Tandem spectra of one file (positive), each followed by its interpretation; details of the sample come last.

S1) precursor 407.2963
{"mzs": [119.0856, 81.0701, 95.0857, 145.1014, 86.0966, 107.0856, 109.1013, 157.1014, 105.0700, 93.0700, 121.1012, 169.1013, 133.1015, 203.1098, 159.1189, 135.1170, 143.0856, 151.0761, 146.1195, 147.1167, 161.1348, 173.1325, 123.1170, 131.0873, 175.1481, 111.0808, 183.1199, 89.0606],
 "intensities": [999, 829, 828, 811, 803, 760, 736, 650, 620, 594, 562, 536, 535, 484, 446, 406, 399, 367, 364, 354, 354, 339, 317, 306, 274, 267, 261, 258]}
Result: By mass alone: 173.1325 C13H17+, 169.1013 C13H13+, 157.1014 C12H13+, 151.0761 C9H11O2+, 147.1167 C11H15+, 145.1014 C11H13+, 143.0856 C11H11+, 135.1170 C10H15+, 133.1015 C10H13+, 123.1170 C9H15+, 121.1012 C9H13+, 119.0856 C9H11+, 111.0808 C7H11O+, 109.1013 C8H13+, 107.0856 C8H11+, 105.0700 C8H9+, 95.0857 C7H11+, 93.0700 C7H9+, 89.0606 C4H9O2+, 86.0966 C5H12N+, 81.0701 C6H9+. Commonly read as 89.0606 (polyethylene glycol unit), 86.0966 (leucine or isoleucine immonium), though other structures fit. Formula: undetermined. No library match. Retention 5.9 min.

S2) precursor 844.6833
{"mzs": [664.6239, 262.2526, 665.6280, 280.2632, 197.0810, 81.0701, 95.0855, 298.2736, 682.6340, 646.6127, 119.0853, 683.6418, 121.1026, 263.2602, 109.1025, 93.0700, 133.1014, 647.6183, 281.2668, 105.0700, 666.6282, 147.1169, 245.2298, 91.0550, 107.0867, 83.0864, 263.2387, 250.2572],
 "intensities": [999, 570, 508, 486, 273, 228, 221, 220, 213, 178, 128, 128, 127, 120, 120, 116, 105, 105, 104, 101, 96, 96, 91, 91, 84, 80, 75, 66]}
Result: A weak lead: HexCer 42:1;O4, C48H93NO10, [M+H]+. (p = 0.61). Retention 5.9 min.
Annotated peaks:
682.6340 C42H84NO5+
664.6239 C42H82NO4+
646.6127 C42H80NO3+
298.2736 C18H36NO2+
280.2632 C18H34NO+
263.2387 C18H31O+
262.2526 C18H32N+
197.0810 C10H13O4+
147.1169 C11H15+
133.1014 C10H13+
119.0853 C9H11+
105.0700 C8H9+
95.0855 C7H11+
93.0700 C7H9+
91.0550 C7H7+
83.0864 C6H11+
81.0701 C6H9+

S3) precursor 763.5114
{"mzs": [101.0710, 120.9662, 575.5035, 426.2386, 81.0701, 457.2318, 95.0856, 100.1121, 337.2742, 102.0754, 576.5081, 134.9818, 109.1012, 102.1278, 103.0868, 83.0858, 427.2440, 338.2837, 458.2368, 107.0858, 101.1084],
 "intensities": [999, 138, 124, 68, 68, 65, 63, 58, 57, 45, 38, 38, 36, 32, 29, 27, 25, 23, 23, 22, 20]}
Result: By mass alone: 101.0710 C4H9N2O+, 100.1121 C6H14N+, 95.0856 C7H11+, 81.0701 C6H9+. Formula: undetermined. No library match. Retention 5.9 min.

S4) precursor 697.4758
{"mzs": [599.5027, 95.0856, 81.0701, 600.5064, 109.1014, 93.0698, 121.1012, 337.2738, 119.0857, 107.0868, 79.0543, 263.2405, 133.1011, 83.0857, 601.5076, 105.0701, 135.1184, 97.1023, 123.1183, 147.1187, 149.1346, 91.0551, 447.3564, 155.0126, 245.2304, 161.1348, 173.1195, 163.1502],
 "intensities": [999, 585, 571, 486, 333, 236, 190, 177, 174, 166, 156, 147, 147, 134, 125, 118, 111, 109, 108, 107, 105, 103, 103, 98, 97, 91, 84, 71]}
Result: A weak lead: PA 36:4, C39H69O8P, [M+H]+. (p = 0.57). Retention 5.9 min.
Annotated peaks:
599.5027 C39H67O4+ (H3PO4 lost)
337.2738 C21H37O3+
133.1011 C10H13+
121.1012 C9H13+
119.0857 C9H11+
109.1014 C8H13+
105.0701 C8H9+
95.0856 C7H11+
93.0698 C7H9+
91.0551 C7H7+
83.0857 C6H11+
81.0701 C6H9+
79.0543 C6H7+

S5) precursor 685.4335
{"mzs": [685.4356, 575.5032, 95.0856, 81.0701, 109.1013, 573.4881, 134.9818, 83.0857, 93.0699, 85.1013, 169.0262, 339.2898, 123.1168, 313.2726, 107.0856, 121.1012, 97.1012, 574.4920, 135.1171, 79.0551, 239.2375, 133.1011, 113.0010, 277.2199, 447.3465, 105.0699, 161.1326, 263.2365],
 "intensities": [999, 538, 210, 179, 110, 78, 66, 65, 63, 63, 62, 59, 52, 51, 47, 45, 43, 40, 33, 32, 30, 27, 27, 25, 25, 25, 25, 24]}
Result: Tentative composition C42H63NaO4P+. Likely class: Organic phosphoric acids and derivatives. Another ion of the same compound would help confirm this. (p = 0.87). Retention 5.9 min.
Annotated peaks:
685.4356 C42H63NaO4P+ precursor
263.2365 C18H31O+
239.2375 C16H31O+
161.1326 C12H17+
135.1171 C10H15+
134.9818 CH5NaO4P+
133.1011 C10H13+
123.1168 C9H15+
121.1012 C9H13+
109.1013 C8H13+
107.0856 C8H11+
105.0699 C8H9+
97.1012 C7H13+
95.0856 C7H11+
93.0699 C7H9+
85.1013 C6H13+
83.0857 C6H11+
81.0701 C6H9+
79.0551 C6H7+

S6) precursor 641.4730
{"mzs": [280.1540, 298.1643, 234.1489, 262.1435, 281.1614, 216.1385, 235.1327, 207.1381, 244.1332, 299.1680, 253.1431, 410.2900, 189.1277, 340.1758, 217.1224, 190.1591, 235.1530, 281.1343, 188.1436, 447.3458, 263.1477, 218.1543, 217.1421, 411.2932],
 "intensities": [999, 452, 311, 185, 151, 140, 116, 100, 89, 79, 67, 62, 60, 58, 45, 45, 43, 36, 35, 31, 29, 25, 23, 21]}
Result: Tentative composition C35H65N2O8+. (p = 0.67). Retention 5.9 min.
Annotated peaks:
410.2900 C23H40NO5+
340.1758 C17H26NO6+
298.1643 C15H24NO5+
281.1614 C15H23NO4+•
280.1540 C15H22NO4+
262.1435 C15H20NO3+
253.1431 C14H21O4+
244.1332 C15H18NO2+
235.1327 C14H19O3+
234.1489 C14H20NO2+
217.1224 C14H17O2+
216.1385 C14H18NO+
207.1381 C13H19O2+
190.1591 C13H20N+
189.1277 C13H17O+

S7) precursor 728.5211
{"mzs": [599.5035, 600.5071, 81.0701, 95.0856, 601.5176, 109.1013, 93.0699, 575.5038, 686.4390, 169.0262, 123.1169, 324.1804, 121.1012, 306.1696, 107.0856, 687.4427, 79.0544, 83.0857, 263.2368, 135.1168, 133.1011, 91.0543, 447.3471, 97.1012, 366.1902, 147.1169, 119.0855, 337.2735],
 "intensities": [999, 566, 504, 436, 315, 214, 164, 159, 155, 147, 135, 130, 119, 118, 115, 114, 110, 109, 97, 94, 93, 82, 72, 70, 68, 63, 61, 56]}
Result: [M+NH4]+ of C40H71O8P; probably CCCCCC=CCC=CCCCCCCCC(=O)OCC(COP(=O)(O)OC)OC(=O)CCCCCCCC=CCC=CCCCCC or a near isomer. (p = 0.71). Retention 5.9 min.
Ranked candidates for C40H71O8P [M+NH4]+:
71% CCCCCC=CCC=CCCCCCCCC(=O)OCC(COP(=O)(O)OC)OC(=O)CCCCCCCC=CCC=CCCCCC
3% CCC=CCC=CCC=CCCCCCCCCCC(=O)OC(COC(=O)CCCCCCCC=CCCCCCC)COP(=O)(O)OC
26% not listed
Annotated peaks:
601.5176 C39H69O4+
599.5035 C39H67O4+
575.5038 C37H67O4+
447.3471 C28H47O4+
337.2735 C21H37O3+
324.1804 C17H26NO5+
306.1696 C17H24NO4+
263.2368 C18H31O+
169.0262 C4H10O5P+
147.1169 C11H15+
135.1168 C10H15+
133.1011 C10H13+
123.1169 C9H15+
121.1012 C9H13+
119.0855 C9H11+
109.1013 C8H13+
107.0856 C8H11+
97.1012 C7H13+
95.0856 C7H11+
93.0699 C7H9+
91.0543 C7H7+
83.0857 C6H11+
81.0701 C6H9+
79.0544 C6H7+

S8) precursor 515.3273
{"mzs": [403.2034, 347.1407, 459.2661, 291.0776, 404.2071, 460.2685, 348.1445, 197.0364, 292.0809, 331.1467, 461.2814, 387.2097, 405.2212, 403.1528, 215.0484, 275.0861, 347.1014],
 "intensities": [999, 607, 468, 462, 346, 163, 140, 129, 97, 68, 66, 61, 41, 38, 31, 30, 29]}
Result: Likely formula C31H47O4P ([M+H]+, ion C31H48O4P+). (p = 0.89). Retention 5.9 min.
Ranked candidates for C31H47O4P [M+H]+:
6% CC(=O)CP(=O)(Oc1ccc(C(C)(C)C)cc1C(C)(C)C)Oc1ccc(C(C)(C)C)cc1C(C)(C)C (in silico)
6% CC(C)(C)c1cc2c(c(C(C)(C)C)c1)OP(=O)(O)Oc1c(cc(C(C)(C)C)cc1C(C)(C)C)CCC2
88% not listed
Annotated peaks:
461.2814 C27H42O4P+ (C4H6 lost)
459.2661 C27H40O4P+ (C4H8 lost)
405.2212 C23H34O4P+
403.2034 C23H32O4P+
387.2097 C23H32O3P+
347.1407 C19H24O4P+
331.1467 C19H24O3P+
291.0776 C15H16O4P+
197.0364 C9H10O3P+

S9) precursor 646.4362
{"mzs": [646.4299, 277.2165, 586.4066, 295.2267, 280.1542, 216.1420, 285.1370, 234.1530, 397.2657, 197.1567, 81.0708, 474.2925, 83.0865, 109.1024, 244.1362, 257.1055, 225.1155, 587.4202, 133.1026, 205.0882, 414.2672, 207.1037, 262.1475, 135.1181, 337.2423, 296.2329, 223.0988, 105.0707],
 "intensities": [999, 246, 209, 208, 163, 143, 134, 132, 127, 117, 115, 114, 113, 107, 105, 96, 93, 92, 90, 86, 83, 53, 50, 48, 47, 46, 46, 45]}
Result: By mass alone: 105.0707 C8H9+, 83.0865 C6H11+, 81.0708 C6H9+. Formula: undetermined. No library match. Retention 5.9 min.

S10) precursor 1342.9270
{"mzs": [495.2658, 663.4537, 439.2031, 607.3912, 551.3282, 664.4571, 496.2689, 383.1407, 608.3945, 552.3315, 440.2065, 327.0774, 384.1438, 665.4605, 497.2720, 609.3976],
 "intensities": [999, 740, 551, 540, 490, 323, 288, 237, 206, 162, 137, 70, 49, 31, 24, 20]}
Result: Tentative composition C84H130NO8P2+. Another ion of the same compound would help confirm this. Much of the strong signal is not assigned to this ion. Retention 5.9 min.

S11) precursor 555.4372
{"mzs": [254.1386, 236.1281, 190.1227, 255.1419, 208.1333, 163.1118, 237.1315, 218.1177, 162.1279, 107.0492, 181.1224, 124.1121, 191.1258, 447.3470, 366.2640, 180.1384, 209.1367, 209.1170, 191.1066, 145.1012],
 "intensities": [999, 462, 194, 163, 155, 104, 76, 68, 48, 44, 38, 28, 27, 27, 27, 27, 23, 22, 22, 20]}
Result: Tentative composition C31H59N2O6+. (p = 0.57). Retention 5.9 min.
Annotated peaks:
254.1386 C13H20NO4+
236.1281 C13H18NO3+
218.1177 C13H16NO2+
208.1333 C12H18NO2+
190.1227 C12H16NO+
163.1118 C11H15O+
162.1279 C11H16N+
107.0492 C7H7O+

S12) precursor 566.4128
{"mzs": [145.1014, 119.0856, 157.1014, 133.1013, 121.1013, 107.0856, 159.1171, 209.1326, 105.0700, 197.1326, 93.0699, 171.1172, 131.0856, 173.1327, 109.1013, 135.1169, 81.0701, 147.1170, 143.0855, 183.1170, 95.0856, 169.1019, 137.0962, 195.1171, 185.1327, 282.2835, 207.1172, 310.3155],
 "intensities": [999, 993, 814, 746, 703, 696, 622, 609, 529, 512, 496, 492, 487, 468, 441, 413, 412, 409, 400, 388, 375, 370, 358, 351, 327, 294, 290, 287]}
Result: By mass alone: 173.1327 C13H17+, 171.1172 C13H15+, 169.1019 C13H13+, 159.1171 C12H15+, 157.1014 C12H13+, 147.1170 C11H15+, 145.1014 C11H13+, 143.0855 C11H11+, 135.1169 C10H15+, 133.1013 C10H13+, 131.0856 C10H11+, 121.1013 C9H13+, 119.0856 C9H11+, 109.1013 C8H13+, 107.0856 C8H11+, 105.0700 C8H9+, 95.0856 C7H11+, 93.0699 C7H9+, 81.0701 C6H9+. Formula: undetermined. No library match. Retention 5.9 min.

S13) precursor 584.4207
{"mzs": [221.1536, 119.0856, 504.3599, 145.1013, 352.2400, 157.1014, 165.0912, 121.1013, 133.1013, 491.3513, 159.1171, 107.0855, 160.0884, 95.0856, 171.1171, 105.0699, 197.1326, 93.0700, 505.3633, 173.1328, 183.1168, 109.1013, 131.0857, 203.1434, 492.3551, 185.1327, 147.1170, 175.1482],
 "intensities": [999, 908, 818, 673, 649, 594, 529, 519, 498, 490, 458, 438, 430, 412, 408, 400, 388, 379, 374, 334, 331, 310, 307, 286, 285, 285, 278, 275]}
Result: By mass alone: 173.1328 C13H17+, 171.1171 C13H15+, 159.1171 C12H15+, 157.1014 C12H13+, 147.1170 C11H15+, 145.1013 C11H13+, 133.1013 C10H13+, 131.0857 C10H11+, 121.1013 C9H13+, 119.0856 C9H11+, 109.1013 C8H13+, 107.0855 C8H11+, 105.0699 C8H9+, 95.0856 C7H11+, 93.0700 C7H9+. Formula: undetermined. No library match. Retention 5.9 min.

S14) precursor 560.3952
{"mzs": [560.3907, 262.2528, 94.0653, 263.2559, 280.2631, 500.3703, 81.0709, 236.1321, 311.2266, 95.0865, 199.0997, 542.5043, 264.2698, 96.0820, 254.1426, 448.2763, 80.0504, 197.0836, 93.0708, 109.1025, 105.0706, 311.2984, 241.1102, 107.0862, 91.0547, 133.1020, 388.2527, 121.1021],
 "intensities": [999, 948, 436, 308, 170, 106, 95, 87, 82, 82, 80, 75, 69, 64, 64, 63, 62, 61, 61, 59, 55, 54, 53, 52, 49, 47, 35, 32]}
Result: Tentative composition C31H55NNaO6+. This scan alone may not settle the call. (p = 0.76). Retention 5.9 min.
Annotated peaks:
560.3907 C31H55NNaO6+ precursor
500.3703 C29H51NNaO4+ (C2H4O2 lost)
280.2631 C18H34NO+
264.2698 C18H34N+
262.2528 C18H32N+
133.1020 C10H13+
107.0862 C8H11+
105.0706 C8H9+
95.0865 C7H11+
94.0653 C6H8N+
93.0708 C7H9+
91.0547 C7H7+
81.0709 C6H9+
80.0504 C5H6N+

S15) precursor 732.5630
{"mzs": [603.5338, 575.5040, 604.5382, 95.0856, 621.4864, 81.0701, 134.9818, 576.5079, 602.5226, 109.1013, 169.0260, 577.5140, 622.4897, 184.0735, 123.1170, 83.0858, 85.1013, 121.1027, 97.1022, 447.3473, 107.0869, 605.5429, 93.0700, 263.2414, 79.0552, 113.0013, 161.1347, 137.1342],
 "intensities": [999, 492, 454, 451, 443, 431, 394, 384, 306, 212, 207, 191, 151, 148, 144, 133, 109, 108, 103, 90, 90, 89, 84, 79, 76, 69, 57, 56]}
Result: By mass alone: 123.1170 C9H15+, 109.1013 C8H13+, 97.1022 C7H13+, 95.0856 C7H11+, 93.0700 C7H9+, 85.1013 C6H13+, 83.0858 C6H11+, 81.0701 C6H9+, 79.0552 C6H7+. Formula: undetermined. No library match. Retention 6.0 min.

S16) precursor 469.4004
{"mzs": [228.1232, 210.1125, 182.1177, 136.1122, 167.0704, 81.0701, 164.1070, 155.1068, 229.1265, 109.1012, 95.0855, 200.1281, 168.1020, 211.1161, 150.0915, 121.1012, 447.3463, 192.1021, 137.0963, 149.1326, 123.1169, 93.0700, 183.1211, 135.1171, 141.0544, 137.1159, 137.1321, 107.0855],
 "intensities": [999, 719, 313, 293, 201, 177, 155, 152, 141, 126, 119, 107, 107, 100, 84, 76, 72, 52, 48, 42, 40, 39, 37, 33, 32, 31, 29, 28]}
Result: By mass alone: 136.1122 C9H14N+, 121.1012 C9H13+, 109.1012 C8H13+, 95.0855 C7H11+, 81.0701 C6H9+. Formula candidates: C27H53N2O4+ 0.42. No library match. Retention 6.0 min.

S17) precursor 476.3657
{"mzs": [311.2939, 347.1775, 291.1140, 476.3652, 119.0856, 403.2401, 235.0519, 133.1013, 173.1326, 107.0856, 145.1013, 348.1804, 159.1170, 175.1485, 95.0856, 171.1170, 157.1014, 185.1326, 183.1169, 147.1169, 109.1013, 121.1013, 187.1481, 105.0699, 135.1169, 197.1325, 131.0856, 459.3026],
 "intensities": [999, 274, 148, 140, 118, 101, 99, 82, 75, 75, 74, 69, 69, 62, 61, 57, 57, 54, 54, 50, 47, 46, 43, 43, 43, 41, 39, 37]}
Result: By mass alone: 173.1326 C13H17+, 171.1170 C13H15+, 159.1170 C12H15+, 157.1014 C12H13+, 145.1013 C11H13+, 133.1013 C10H13+, 119.0856 C9H11+, 107.0856 C8H11+, 95.0856 C7H11+. Formula: undetermined. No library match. Retention 6.0 min.

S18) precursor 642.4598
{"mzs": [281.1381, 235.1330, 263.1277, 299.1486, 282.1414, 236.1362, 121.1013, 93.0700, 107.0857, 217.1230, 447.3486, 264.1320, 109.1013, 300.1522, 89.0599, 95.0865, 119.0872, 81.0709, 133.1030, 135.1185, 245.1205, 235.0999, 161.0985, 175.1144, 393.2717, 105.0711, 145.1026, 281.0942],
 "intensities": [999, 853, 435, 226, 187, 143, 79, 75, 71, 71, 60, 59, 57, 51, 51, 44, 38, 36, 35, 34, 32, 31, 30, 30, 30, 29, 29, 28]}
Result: Tentative composition C35H64NO9+. Another ion of the same compound would help confirm this. (p = 0.63). Retention 6.0 min.
Annotated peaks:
447.3486 C28H47O4+
299.1486 C15H23O6+
281.1381 C15H21O5+
263.1277 C15H19O4+
235.1330 C14H19O3+
217.1230 C14H17O2+
121.1013 C9H13+
109.1013 C8H13+
107.0857 C8H11+
95.0865 C7H11+
93.0700 C7H9+

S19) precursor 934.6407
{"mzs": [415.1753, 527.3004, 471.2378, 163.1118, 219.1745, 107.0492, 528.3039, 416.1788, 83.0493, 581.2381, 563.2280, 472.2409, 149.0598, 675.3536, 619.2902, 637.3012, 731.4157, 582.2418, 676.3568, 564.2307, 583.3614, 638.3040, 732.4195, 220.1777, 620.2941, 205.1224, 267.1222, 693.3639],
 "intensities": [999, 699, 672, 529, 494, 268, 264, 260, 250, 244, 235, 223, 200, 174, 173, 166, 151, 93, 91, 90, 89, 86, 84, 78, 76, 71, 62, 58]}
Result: Likely CC(C)(C)c1cc(CCC(=O)OCC(CO)(COC(=O)CCc2cc(C(C)(C)C)c(O)c(C(C)(C)C)c2)COC(=O)CCc2cc(C(C)(C)C)c(O)c(C(C)(C)C)c2)cc(C(C)(C)C)c1O (C56H84O10, [M+NH4]+). (p = 0.75). Retention 6.0 min.
Ranked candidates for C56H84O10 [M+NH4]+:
75% CC(C)(C)c1cc(CCC(=O)OCC(CO)(COC(=O)CCc2cc(C(C)(C)C)c(O)c(C(C)(C)C)c2)COC(=O)CCc2cc(C(C)(C)C)c(O)c(C(C)(C)C)c2)cc(C(C)(C)C)c1O
25% not listed
Annotated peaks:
693.3639 C40H53O10+
637.3012 C36H45O10+
583.3614 C35H51O7+
581.2381 C32H37O10+
527.3004 C31H43O7+
471.2378 C27H35O7+
415.1753 C23H27O7+
267.1222 C14H19O5+
219.1745 C15H23O+ (piece *Cc1cc(C(C)(C)C)c(O)c(C(C)(C)C)c1)
205.1224 C13H17O2+
163.1118 C11H15O+
149.0598 C9H9O2+
107.0492 C7H7O+ hydroxybenzyl
83.0493 C5H7O+

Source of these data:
Species: Zea mays
Acquired on: Q-Exactive
Preparation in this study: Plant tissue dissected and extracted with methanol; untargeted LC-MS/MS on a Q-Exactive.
Material: corn plant tissue
Extract: methanol
Treatment: untreated control
Title: Corn-Bacillus Interaction V
Accession: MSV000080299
